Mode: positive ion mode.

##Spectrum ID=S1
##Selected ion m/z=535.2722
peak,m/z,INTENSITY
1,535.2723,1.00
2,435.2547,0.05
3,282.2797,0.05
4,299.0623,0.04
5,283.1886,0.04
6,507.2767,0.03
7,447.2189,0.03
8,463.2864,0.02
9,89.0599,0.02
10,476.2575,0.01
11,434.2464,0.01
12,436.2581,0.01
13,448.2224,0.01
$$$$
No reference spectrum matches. Formula: undetermined. Neutral losses: CO to 507.2767. Low-mass fragments fit 89.0599 C4H9O2+.

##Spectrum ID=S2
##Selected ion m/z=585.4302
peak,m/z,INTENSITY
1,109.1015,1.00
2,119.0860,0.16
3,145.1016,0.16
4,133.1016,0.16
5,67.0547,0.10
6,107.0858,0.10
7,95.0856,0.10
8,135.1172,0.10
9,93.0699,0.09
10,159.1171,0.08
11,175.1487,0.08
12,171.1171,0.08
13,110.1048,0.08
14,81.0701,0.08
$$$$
[M+H]+ of C40H56O3; a weak lead is Antheraxanthin, CC(C=CC=C(C)C=CC1=C(C)CC(O)CC1(C)C)=CC=CC=C(C)C=CC=C(C)C=CC12OC1(C)CC(O)CC2(C)C or something close to it. Class: Prenol lipids. Estimated probability 0.62.
Peaks:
175.1487 C13H19+
171.1171 C13H15+
159.1171 C12H15+
145.1016 C11H13+
135.1172 C10H15+
133.1016 C10H13+
119.0860 C9H11+
109.1015 C8H13+
107.0858 C8H11+
95.0856 C7H11+
93.0699 C7H9+
81.0701 C6H9+
67.0547 C5H7+
Possible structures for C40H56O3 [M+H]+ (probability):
capsanthin, CC(C=CC=C(C)C=CC(=O)C1(C)CC(O)CC1(C)C)=CC=CC=C(C)C=CC=C(C)C=CC1=C(C)CC(O)CC1(C)C 30%
Antheraxanthin, CC(C=CC=C(C)C=CC1=C(C)CC(O)CC1(C)C)=CC=CC=C(C)C=CC=C(C)C=CC12OC1(C)CC(O)CC2(C)C 26%
CC(=O)CCCC(C)(C)C(=O)C=CC(C)=CC=CC(C)=CC=CC=C(C)C=CC=C(C)C=CC12OC1(C)CCCC2(C)C 6%
other 38%

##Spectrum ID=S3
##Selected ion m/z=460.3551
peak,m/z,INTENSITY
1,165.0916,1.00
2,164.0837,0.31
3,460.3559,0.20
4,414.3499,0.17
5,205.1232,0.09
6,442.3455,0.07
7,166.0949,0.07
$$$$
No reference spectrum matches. Ranked ion formulas (unconfirmed): C25H51NO4P+ (score 0.75, explains 87%); C27H46N3O3+ (score 0.23, explains 87%). Top candidate: [M+H]+ of C25H50NO4P. Neutral losses: CH2O2 to 414.3499. Low-mass fragments fit 165.0916 C10H13O2+.

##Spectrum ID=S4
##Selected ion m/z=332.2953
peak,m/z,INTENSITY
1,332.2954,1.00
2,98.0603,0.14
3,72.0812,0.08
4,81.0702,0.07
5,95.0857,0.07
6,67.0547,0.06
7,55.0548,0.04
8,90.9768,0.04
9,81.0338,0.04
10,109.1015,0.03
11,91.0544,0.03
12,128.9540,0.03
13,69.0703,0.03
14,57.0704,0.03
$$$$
Tentatively the lipid FA 18:3 amide of pyrrolidine (C22H37NO, [M+H]+). Estimated probability 0.68.
Peaks:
332.2954 C22H38NO+ precursor
109.1015 C8H13+
98.0603 C5H8NO+
95.0857 C7H11+
91.0544 C7H7+
81.0702 C6H9+
81.0338 C5H5O+
72.0812 C4H10N+
69.0703 C5H9+
67.0547 C5H7+
57.0704 C4H9+
55.0548 C4H7+

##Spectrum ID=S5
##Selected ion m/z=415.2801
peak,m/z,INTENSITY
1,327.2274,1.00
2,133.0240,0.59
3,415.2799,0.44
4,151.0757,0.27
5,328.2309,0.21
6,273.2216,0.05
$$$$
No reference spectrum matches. Ranked ion formulas (unconfirmed): C23H44O2PS+ (score 0.49, explains 76%).

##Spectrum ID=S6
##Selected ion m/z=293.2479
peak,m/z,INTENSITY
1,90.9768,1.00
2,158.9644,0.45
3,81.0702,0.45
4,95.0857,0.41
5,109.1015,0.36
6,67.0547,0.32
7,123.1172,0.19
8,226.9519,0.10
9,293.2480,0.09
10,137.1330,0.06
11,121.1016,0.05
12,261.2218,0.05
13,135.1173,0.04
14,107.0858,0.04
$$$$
Ion formula C19H33O2+; adduct and structure open. Estimated probability 1.00.
Peaks:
293.2480 C19H33O2+ precursor
261.2218 C18H29O+ loss of CH4O
137.1330 C10H17+ loss of C9H16O2
135.1173 C10H15+ loss of C9H18O2
123.1172 C9H15+ loss of C10H18O2
121.1016 C9H13+ loss of C10H20O2
109.1015 C8H13+ loss of C11H20O2
107.0858 C8H11+ loss of C11H22O2
95.0857 C7H11+ loss of C12H22O2
81.0702 C6H9+
67.0547 C5H7+

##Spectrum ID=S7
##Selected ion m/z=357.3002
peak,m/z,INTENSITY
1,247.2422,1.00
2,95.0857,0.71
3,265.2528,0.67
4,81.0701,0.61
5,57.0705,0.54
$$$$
C21H41O4+; most likely C21H40O4 as [M+H]+. No structure assigned. Estimated probability 0.81.
Peaks:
265.2528 C18H33O+ loss of C3H8O3
247.2422 C18H31+ loss of C3H10O4
95.0857 C7H11+
81.0701 C6H9+
57.0705 C4H9+

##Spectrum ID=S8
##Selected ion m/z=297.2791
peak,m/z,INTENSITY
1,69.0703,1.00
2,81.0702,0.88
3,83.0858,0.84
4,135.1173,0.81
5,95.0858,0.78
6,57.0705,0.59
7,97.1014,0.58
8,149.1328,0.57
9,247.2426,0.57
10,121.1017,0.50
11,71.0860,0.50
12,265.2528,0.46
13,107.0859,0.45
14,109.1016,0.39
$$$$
Tentatively the lipid FA 18:1 methyl ester (C19H36O2, [M+H]+). Estimated probability 0.64.
Peaks:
265.2528 C18H33O+ loss of CH4O
247.2426 C18H31+ loss of CH6O2
149.1328 C11H17+ loss of C8H20O2
135.1173 C10H15+ loss of C9H22O2
121.1017 C9H13+ loss of C10H24O2
109.1016 C8H13+ loss of C11H24O2
107.0859 C8H11+ loss of C11H26O2
97.1014 C7H13+
95.0858 C7H11+
83.0858 C6H11+
81.0702 C6H9+
71.0860 C5H11+
69.0703 C5H9+
57.0705 C4H9+

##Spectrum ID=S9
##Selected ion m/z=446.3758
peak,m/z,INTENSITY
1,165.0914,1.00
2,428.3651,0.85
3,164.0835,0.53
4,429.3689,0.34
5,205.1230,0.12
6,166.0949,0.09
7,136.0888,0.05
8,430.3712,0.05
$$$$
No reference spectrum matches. Ranked ion formulas (unconfirmed): C27H48N3O2+ (score 0.57, explains 74%). Top candidate: [M+H]+ of C27H47N3O2. If C27H48N3O2+: fragment formulas: 428.3651 C27H46N3O+, 205.1230 C13H17O2+, 165.0914 C10H13O2+. Neutral losses: H2O to 428.3651.

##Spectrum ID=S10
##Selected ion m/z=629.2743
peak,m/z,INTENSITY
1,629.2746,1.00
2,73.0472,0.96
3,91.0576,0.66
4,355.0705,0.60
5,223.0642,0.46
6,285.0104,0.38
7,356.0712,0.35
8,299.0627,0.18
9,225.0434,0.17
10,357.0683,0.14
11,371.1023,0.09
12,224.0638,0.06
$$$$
Likely siloxane background ion. Estimated probability 0.95.

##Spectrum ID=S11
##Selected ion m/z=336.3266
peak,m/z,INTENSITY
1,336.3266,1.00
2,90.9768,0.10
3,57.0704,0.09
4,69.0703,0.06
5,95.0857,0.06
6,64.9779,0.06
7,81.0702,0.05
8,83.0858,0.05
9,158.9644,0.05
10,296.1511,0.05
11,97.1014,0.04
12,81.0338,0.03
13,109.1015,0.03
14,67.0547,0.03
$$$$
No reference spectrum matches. Formula: undetermined. Low-mass fragments fit 109.1015 C8H13+, 97.1014 C7H13+, 95.0857 C7H11+, 83.0858 C6H11+, 81.0702 C6H9+, 81.0338 C5H5O+, 69.0703 C5H9+, 67.0547 C5H7+, 57.0704 C4H9+.

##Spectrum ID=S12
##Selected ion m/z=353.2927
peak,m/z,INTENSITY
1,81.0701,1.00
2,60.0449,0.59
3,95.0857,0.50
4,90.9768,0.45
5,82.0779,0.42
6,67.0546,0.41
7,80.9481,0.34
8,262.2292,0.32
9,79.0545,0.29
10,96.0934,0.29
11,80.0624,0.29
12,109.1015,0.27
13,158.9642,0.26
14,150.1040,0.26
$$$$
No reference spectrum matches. Formula: undetermined. Neutral losses: C3H9NO2 to 262.2292. Low-mass fragments fit 109.1015 C8H13+, 95.0857 C7H11+, 81.0701 C6H9+, 79.0545 C6H7+, 67.0546 C5H7+, 60.0449 C2H6NO+.

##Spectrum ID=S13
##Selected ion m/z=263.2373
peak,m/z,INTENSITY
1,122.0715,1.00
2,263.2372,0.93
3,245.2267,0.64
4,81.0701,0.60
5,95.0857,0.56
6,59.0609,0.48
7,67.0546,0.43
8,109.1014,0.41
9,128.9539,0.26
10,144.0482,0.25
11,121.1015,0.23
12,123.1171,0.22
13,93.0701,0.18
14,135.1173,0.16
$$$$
Ion formula C18H31O+; adduct and structure open. Estimated probability 1.00.
Peaks:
263.2372 C18H31O+ precursor
245.2267 C18H29+ loss of H2O
135.1173 C10H15+ loss of C8H16O
123.1171 C9H15+ loss of C9H16O
121.1015 C9H13+ loss of C9H18O
109.1014 C8H13+ loss of C10H18O
95.0857 C7H11+ loss of C11H20O
93.0701 C7H9+ loss of C11H22O
81.0701 C6H9+ loss of C12H22O
67.0546 C5H7+ loss of C13H24O

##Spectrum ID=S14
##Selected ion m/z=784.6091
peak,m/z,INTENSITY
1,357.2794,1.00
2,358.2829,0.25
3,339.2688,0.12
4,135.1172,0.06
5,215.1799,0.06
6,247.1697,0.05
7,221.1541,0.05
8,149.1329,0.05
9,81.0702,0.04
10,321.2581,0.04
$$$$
Best ion formula, uncertain: C48H82NO7+. Estimated probability 0.54.
Peaks:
357.2794 C24H37O2+
339.2688 C24H35O+
321.2581 C24H33+
247.1697 C16H23O2+
221.1541 C14H21O2+
215.1799 C16H23+
149.1329 C11H17+
135.1172 C10H15+
81.0702 C6H9+
Possible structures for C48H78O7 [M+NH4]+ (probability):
CC(CCC(=O)O)C1CCC2C3C(O)CC4CC(OC(=O)CCC(C)C5CCC6C7CCC8CC(O)CCC8(C)C7CC(O)C56C)CCC4(C)C3CCC12C 15%
CC(CCC(=O)OC1CCC2(C)C(C1)CC(O)C1C2CCC2(C)C(C(C)CCC(=O)O)CCC12)C1CCC2C3C(O)CC4CC(O)CCC4(C)C3CCC12C 12%
CC(CCC(=O)OC(=O)CCC(C)C1CCC2C3C(O)CC4CC(O)CCC4(C)C3CCC12C)C1CCC2C3C(O)CC4CC(O)CCC4(C)C3CCC12C 3%
other 70%

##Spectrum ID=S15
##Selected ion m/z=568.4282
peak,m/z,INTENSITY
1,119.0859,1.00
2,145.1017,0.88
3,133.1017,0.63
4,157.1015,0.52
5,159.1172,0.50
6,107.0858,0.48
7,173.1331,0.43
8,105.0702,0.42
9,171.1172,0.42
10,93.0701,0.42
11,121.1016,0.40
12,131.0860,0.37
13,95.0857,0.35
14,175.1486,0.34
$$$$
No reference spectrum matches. Ranked ion formulas (unconfirmed): C36H59NO2P+ (score 0.14, explains 100%). Low-mass fragments fit 173.1331 C13H17+, 171.1172 C13H15+, 159.1172 C12H15+, 157.1015 C12H13+, 145.1017 C11H13+, 133.1017 C10H13+, 131.0860 C10H11+, 121.1016 C9H13+, 119.0859 C9H11+, 107.0858 C8H11+, 105.0702 C8H9+, 95.0857 C7H11+, 93.0701 C7H9+.

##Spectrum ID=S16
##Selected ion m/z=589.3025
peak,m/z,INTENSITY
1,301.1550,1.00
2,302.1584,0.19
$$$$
[M+H]+ of C33H40N4O6; a weak lead is CCC1=C(C)C(=O)NC1=Cc1[nH]c(Cc2[nH]c(CC3=NC(=O)C(C)=C3CC)c(CCC(=O)O)c2C)c(C)c1CCC(=O)O or something close to it. Class: Tetrapyrroles and derivatives. Estimated probability 0.51.
Peaks:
301.1550 C17H21N2O3+
Possible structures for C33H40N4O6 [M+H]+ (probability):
CCC1=C(C)C(=Cc2[nH]c(Cc3[nH]c(C=C4NC(=O)C(CC)=C4C)c(C)c3CCC(=O)O)c(CCC(=O)O)c2C)NC1=O 25%
CCC1=C(C)C(=Cc2[nH]c(Cc3[nH]c(C=C4NC(=O)C(C)=C4CC)c(C)c3CCC(=O)O)c(CCC(=O)O)c2C)NC1=O 20%
CCC1=C(C)C(=O)N=C1Cc1[nH]c(Cc2[nH]c(CC3=NC(=O)C(C)=C3CC)c(C)c2CCC(=O)O)c(CCC(=O)O)c1C 6%
CCC1=C(C)C(=O)NC1=Cc1[nH]c(Cc2[nH]c(CC3=NC(=O)C(C)=C3CC)c(CCC(=O)O)c2C)c(C)c1CCC(=O)O 4%
other 45%

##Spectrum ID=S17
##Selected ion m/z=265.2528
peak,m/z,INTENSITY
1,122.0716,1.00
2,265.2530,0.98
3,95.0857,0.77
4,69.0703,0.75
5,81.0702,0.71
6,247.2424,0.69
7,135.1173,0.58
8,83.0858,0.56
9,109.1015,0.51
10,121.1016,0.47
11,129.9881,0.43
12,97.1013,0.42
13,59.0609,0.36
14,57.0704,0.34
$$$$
Ion formula C18H33O+; adduct and structure open. Class: Fatty Acyls. Estimated probability 1.00.
Peaks:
265.2530 C18H33O+ precursor
247.2424 C18H31+ loss of H2O
135.1173 C10H15+ loss of C8H18O
121.1016 C9H13+ loss of C9H20O
109.1015 C8H13+ loss of C10H20O
97.1013 C7H13+ loss of C11H20O
95.0857 C7H11+ loss of C11H22O
83.0858 C6H11+ loss of C12H22O
81.0702 C6H9+ loss of C12H24O
69.0703 C5H9+ loss of C13H24O
57.0704 C4H9+

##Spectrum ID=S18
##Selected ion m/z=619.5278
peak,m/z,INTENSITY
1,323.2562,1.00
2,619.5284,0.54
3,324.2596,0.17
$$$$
Best ion formula, uncertain: C37H72NaO5+. Estimated probability 0.60.
Peaks:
619.5284 C37H72NaO5+ precursor
323.2562 C18H36NaO3+
Possible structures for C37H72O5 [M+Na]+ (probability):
(18-methoxy-18-oxooctadecan-7-yl) 12-hydroxyoctadecanoate, CCCCCCC(O)CCCCCCCCCCC(=O)OC(CCCCCC)CCCCCCCCCCC(=O)OC 30%
other 70%

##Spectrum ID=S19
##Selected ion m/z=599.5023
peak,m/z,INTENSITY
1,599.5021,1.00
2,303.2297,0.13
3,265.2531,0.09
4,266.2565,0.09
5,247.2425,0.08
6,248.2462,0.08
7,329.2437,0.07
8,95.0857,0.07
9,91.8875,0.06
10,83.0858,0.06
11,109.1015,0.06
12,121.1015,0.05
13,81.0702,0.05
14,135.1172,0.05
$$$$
Ion formula C39H67O4+; adduct and structure open. Estimated probability 0.90.
Peaks:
599.5021 C39H67O4+ precursor
265.2531 C18H33O+
247.2425 C18H31+
135.1172 C10H15+
121.1015 C9H13+
109.1015 C8H13+
95.0857 C7H11+
83.0858 C6H11+
81.0702 C6H9+

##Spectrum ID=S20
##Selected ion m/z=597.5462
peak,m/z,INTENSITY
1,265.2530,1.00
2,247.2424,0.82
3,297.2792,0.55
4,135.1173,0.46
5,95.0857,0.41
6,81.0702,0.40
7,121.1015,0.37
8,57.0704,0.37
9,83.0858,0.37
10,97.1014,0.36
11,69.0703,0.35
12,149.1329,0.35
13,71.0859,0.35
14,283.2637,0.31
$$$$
C37H73O5+; most likely C37H72O5 as [M+H]+. No structure assigned. Class: Fatty Acyls. Estimated probability 0.86.
Peaks:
297.2792 C19H37O2+
283.2637 C18H35O2+
265.2530 C18H33O+
247.2424 C18H31+
149.1329 C11H17+
135.1173 C10H15+
121.1015 C9H13+
97.1014 C7H13+
95.0857 C7H11+
83.0858 C6H11+
81.0702 C6H9+
71.0859 C5H11+
69.0703 C5H9+
57.0704 C4H9+
Possible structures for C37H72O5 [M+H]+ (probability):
(18-methoxy-18-oxooctadecan-7-yl) 12-hydroxyoctadecanoate, CCCCCCC(O)CCCCCCCCCCC(=O)OC(CCCCCC)CCCCCCCCCCC(=O)OC 26%
other 74%

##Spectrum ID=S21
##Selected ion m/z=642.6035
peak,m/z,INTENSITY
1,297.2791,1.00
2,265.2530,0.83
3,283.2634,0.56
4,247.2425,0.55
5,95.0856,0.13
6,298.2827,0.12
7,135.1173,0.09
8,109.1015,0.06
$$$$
C39H80NO5+; most likely C39H76O5 as [M+NH4]+. No structure assigned. Estimated probability 0.76.
Peaks:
297.2791 C19H37O2+
283.2634 C18H35O2+
265.2530 C18H33O+
247.2425 C18H31+
135.1173 C10H15+
109.1015 C8H13+
95.0856 C7H11+

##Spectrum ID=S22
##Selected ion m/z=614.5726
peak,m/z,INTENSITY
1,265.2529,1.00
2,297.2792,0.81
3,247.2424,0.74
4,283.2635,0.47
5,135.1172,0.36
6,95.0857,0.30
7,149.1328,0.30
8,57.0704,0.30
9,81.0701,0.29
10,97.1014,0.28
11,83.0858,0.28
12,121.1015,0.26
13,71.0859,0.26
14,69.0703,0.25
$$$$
[M+NH4]+ of C37H72O5; a weak lead is (18-methoxy-18-oxooctadecan-7-yl) 12-hydroxyoctadecanoate, CCCCCCC(O)CCCCCCCCCCC(=O)OC(CCCCCC)CCCCCCCCCCC(=O)OC or something close to it. Class: Fatty Acyls. Estimated probability 0.52.
Peaks:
297.2792 C19H37O2+
283.2635 C18H35O2+
265.2529 C18H33O+
247.2424 C18H31+
149.1328 C11H17+
135.1172 C10H15+
121.1015 C9H13+
97.1014 C7H13+
95.0857 C7H11+
83.0858 C6H11+
81.0701 C6H9+
71.0859 C5H11+
69.0703 C5H9+
57.0704 C4H9+
Possible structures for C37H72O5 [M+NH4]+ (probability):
(18-methoxy-18-oxooctadecan-7-yl) 12-hydroxyoctadecanoate, CCCCCCC(O)CCCCCCCCCCC(=O)OC(CCCCCC)CCCCCCCCCCC(=O)OC 20%
other 80%

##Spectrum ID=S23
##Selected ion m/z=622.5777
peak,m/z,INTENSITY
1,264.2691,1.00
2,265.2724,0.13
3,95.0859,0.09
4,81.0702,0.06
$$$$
C39H76NO4+; most likely C39H75NO4 as [M+H]+. No structure assigned. Estimated probability 0.87.
Peaks:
264.2691 C18H34N+
95.0859 C7H11+
81.0702 C6H9+

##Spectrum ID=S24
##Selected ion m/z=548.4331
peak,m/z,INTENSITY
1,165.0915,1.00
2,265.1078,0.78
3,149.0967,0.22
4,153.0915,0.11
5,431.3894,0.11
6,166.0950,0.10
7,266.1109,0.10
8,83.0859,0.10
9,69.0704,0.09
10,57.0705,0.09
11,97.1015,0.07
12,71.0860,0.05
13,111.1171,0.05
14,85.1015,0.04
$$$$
Likely vitamin e succinate, Cc1c(C)c2c(c(C)c1OC(=O)CCC(=O)O)CCC(C)(CCCC(C)CCCC(C)CCCC(C)C)O2 or a close isomer (C33H54O5, [M+NH4]+). Estimated probability 0.72.
Peaks:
431.3894 C29H51O2+ loss of C4H7NO3
265.1078 C14H17O5+
165.0915 C10H13O2+
153.0915 C9H13O2+
149.0967 C10H13O+
111.1171 C8H15+
97.1015 C7H13+
85.1015 C6H13+
83.0859 C6H11+
71.0860 C5H11+
69.0704 C5H9+
57.0705 C4H9+
Possible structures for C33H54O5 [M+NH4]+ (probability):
vitamin e succinate, Cc1c(C)c2c(c(C)c1OC(=O)CCC(=O)O)CCC(C)(CCCC(C)CCCC(C)CCCC(C)C)O2 72%
Cc1c(C)c(OC(=O)CCC(=O)O)c(C)c2c1CCC(C)(CCCC(C)CCCC(C)CCCC(C)C)O2 9%
COC(=O)CC(=O)Oc1c(C)c(C)c2c(c1C)CCC(C)(CCCC(C)CCCC(C)CCCC(C)C)O2 6%
CC(=O)OCC(=O)Oc1c(C)c(C)c2c(c1C)CCC(C)(CCCC(C)CCCC(C)CCCC(C)C)O2 6%
C=CC(O)OC(=O)Oc1c(C)c(C)c2c(c1C)CCC(C)(CCCC(C)CCCC(C)CCCC(C)C)O2 3%
other 4%

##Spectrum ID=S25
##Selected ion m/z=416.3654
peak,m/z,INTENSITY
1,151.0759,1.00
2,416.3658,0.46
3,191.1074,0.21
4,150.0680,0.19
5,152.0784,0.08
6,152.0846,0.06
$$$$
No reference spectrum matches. Ranked ion formulas (unconfirmed): C24H51NO2P+ (score 0.10, explains 75%). Low-mass fragments fit 151.0759 C9H11O2+.
